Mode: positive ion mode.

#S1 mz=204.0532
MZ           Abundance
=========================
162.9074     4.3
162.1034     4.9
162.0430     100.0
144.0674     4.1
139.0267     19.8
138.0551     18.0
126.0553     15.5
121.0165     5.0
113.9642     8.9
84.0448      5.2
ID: Mass differences fit C2H2O to 162.0430. C8H11KN3O+; most likely C8H11N3O as [M+K]+. No structure assigned. Another ion of the same compound would help confirm this. Confidence 0.74. RT = 357 s

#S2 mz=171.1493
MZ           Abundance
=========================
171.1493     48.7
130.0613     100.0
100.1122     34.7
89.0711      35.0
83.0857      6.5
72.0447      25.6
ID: C9H19N2O+; most likely C9H18N2O as [M+H]+. No structure assigned. RT = 356 s

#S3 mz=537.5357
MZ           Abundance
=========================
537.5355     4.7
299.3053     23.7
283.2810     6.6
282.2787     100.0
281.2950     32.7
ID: Fragment formulas: 299.3053 C18H39N2O+, 282.2787 C18H36NO+, 281.2950 C18H37N2+. Tentatively N-[2-(hexadecanoylamino)ethyl]hexadecanamide, CCCCCCCCCCCCCCCC(=O)NCCNC(=O)CCCCCCCCCCCCCCC or a related isomer (C34H68N2O2, [M+H]+). Class: Fatty Acyls. Confidence 0.68. RT = 359 s.
Candidates for C34H68N2O2 [M+H]+, with the chance of each: 0.68 N-[2-(hexadecanoylamino)ethyl]hexadecanamide, CCCCCCCCCCCCCCCC(=O)NCCNC(=O)CCCCCCCCCCCCCCC; 0.32 not listed

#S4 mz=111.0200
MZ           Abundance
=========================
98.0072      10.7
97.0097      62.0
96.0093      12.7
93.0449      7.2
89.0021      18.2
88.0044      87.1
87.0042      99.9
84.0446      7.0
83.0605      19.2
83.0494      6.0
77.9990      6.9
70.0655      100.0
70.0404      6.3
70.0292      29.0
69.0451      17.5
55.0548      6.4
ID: Unknown. RT = 357 s

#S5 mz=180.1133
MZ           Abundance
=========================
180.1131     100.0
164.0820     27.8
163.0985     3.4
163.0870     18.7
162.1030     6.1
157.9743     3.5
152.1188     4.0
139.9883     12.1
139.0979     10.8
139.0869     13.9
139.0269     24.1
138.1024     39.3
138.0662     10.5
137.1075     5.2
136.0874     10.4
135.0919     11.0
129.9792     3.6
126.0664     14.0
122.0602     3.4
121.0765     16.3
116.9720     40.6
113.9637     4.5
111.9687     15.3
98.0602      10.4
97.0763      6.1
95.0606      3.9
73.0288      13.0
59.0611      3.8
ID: Mass differences fit NH3 to 163.0870, C2H2O to 138.1024, C3H6 to 138.0662, CH3NO to 135.0919. Tentative composition C9H14N3O+. This scan alone may not settle the call. Confidence 0.79. RT = 352 s

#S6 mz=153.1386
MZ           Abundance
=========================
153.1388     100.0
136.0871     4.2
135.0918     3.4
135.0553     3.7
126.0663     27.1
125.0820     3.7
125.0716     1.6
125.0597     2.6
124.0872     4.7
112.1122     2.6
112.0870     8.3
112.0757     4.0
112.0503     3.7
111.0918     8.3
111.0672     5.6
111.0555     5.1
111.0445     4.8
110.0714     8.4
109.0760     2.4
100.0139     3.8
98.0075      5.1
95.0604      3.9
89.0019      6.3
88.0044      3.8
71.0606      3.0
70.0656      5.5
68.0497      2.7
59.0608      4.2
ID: Mass differences fit C3H6 to 111.0918. Tentative composition C9H17N2+. This scan alone may not settle the call. RT = 351 s

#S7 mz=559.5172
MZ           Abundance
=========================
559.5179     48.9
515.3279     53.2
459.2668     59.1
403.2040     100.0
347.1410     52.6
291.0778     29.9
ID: Composition C34H68N2NaO2+; not identified further. Another ion of the same compound would help confirm this. Some main peaks are unassigned, so the spectrum may be mixed. RT = 357 s

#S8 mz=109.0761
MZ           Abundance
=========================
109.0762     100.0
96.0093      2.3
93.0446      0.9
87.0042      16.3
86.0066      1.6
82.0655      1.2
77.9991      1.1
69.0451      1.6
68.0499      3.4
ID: Main product ions: 82.0655 C5H8N+, 69.0451 C3H5N2+, 68.0499 C4H6N+. C6H9N2+; most likely C6H8N2 as [M+H]+. No structure assigned. RT = 359 s

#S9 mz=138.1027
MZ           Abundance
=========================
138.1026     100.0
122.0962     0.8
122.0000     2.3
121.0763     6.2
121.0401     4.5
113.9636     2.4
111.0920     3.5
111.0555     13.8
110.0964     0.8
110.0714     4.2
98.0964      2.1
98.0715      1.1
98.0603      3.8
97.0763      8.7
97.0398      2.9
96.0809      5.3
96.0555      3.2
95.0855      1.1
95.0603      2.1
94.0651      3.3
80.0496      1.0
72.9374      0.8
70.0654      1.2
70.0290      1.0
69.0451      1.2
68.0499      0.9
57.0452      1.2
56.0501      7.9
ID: Mass differences fit NH3 to 121.0763, HCN to 111.0920, C2H4 to 110.0714, C3H6 to 96.0555. Fragment formulas: 121.0763 C7H9N2+, 111.0920 C6H11N2+, 110.0714 C5H8N3+, 97.0763 C5H9N2+, 96.0809 C6H10N+, 56.0501 C3H6N+. Tentative composition C7H12N3+. Confidence 0.80. RT = 352 s

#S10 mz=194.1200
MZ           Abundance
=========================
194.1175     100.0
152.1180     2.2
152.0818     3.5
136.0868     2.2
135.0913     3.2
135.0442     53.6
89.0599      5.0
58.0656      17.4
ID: Fragment formulas: 135.0442 C8H7O2+, 58.0656 C3H8N+. C11H16NO2+; most likely C11H15NO2 as [M+H]+. No structure assigned. Confidence 0.89. RT = 353 s

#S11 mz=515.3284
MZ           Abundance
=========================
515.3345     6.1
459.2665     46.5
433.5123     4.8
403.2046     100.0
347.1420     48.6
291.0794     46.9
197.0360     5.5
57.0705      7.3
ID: Mass differences fit C4H8 to 459.2665. Peaks explained: 403.2046 C23H32O4P+, 347.1420 C19H24O4P+, 291.0794 C15H16O4P+. C31H48O4P+; most likely C31H47O4P as [M+H]+. No structure assigned. Confidence 0.84. RT = 358 s

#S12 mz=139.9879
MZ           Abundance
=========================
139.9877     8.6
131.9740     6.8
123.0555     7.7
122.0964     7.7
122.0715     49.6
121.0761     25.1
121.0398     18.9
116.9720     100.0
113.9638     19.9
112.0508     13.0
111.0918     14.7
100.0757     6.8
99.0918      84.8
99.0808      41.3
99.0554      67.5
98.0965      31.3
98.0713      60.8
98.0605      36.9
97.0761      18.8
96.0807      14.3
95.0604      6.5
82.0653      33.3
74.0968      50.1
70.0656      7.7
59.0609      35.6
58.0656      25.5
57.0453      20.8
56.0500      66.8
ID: Unknown. RT = 350 s

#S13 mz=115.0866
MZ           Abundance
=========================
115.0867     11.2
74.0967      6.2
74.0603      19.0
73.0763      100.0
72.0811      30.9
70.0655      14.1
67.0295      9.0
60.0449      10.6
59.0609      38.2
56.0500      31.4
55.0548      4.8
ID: Mass differences fit C2H2O to 73.0763, HNCO to 72.0811, CH3NO to 70.0655. Fragments: 73.0763 C3H9N2+, 59.0609 C2H7N2+, 56.0500 C3H6N+. C5H11N2O+; most likely C5H10N2O as [M+H]+. No structure assigned. Confidence 0.89. RT = 347 s.
Candidates for C5H10N2O [M+H]+, with the chance of each: 0.06 N-(1-aminopropylidene)acetamide, CCC(N)=NC(C)=O; 0.05 N-ethanimidoyl-N-methylacetamide, CC(=N)N(C)C(C)=O; 0.89 not listed

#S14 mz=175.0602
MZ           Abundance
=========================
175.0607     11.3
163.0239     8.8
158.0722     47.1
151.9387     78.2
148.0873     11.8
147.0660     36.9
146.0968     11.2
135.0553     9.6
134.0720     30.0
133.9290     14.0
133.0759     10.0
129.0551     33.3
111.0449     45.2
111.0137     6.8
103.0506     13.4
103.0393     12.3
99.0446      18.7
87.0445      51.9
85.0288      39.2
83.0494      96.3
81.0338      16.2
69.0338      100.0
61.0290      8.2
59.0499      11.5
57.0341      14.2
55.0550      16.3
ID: Mass differences fit CO to 147.0660, CH2O2 to 129.0551, CH2O2 + H2O to 111.0449. Fragment formulas: 87.0445 C4H7O2+, 83.0494 C5H7O+, 69.0338 C4H5O+. C7H11O5+; most likely C7H10O5 as [M+H]+. No structure assigned. Confidence 0.71. RT = 349 s.
Candidates, with the chance of each: 0.41 O=COC1COC2C(O)COC12 as [M+H]+; 0.06 [2-(3,4-dihydroxyoxolan-2-yl)-2-hydroxyethyl] formate, O=COCC(O)C1OCC(O)C1O as [M+H-H2O]+; 0.06 3,5,10,11-tetraoxatricyclo[6.2.1.02,6]undecan-7-ol, OC1C2COC(O2)C2OCOC12 as [M+H]+; 0.47 not listed

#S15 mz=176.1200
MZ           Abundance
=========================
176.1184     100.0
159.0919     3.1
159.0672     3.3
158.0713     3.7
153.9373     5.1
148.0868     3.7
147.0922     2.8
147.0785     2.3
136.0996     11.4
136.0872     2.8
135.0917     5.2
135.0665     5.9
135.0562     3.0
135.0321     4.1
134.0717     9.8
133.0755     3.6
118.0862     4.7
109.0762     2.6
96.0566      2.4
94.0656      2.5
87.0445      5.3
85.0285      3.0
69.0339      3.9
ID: Fragments: 148.0868 C8H10N3+, 135.0917 C8H11N2+, 134.0717 C7H8N3+. Tentative composition C10H14N3+. Confidence 0.84. RT = 351 s

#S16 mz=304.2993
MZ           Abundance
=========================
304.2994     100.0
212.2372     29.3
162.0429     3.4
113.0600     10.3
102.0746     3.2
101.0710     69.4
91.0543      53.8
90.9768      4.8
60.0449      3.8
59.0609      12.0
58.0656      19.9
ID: Fragments: 212.2372 C14H30N+, 91.0543 C7H7+, 58.0656 C3H8N+. Likely Benzododecinium, CCCCCCCCCCCC[N+](C)(C)Cc1ccccc1 or a close isomer (C21H38N, [M]+). Class: Benzene and substituted derivatives. Confidence 0.72. RT = 345 s.
Candidates for C21H38N [M]+, with the chance of each: 0.72 Benzododecinium, CCCCCCCCCCCC[N+](C)(C)Cc1ccccc1; 0.28 not listed

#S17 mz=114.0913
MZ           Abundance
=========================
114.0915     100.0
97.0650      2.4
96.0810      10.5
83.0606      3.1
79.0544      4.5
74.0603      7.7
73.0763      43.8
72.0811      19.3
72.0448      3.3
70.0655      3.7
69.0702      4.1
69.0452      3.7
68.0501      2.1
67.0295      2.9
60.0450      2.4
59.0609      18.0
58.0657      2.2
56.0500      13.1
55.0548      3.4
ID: Mass differences fit H2O to 96.0810, H2O + NH3 to 79.0544, C2H2O to 72.0811. Fragment formulas: 72.0811 C4H10N+, 56.0500 C3H6N+. C6H12NO+; most likely C6H11NO as [M+H]+. No structure assigned. RT = 351 s

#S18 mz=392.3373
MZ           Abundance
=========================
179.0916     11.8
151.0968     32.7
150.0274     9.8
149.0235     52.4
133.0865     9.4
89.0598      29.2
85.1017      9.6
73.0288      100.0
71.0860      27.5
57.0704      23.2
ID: Assigned ions: 151.0968 C6H15O4+, 73.0288 C3H5O2+, 71.0860 C5H11+. C21H46NO5+; most likely C21H42O5 as [M+NH4]+. No structure assigned. Confidence 0.78. RT = 348 s.
Candidates for C21H42O5 [M+NH4]+, with the chance of each: 0.19 CCCCCCCCCCCCCCOCCOCCOCCOC=O (in silico); 0.81 not listed

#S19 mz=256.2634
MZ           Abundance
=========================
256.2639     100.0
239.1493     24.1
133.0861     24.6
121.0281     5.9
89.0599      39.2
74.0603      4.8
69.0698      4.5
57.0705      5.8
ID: Tentative composition C16H34NO+. This scan alone may not settle the call. RT = 343 s

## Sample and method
Source given for the study: environmental samples
Instrument: Q Exactive
Preparation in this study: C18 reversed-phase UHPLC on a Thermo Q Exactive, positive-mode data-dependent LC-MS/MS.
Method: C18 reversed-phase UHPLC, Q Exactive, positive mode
Title: EMP 500 Metabolomics
Tags: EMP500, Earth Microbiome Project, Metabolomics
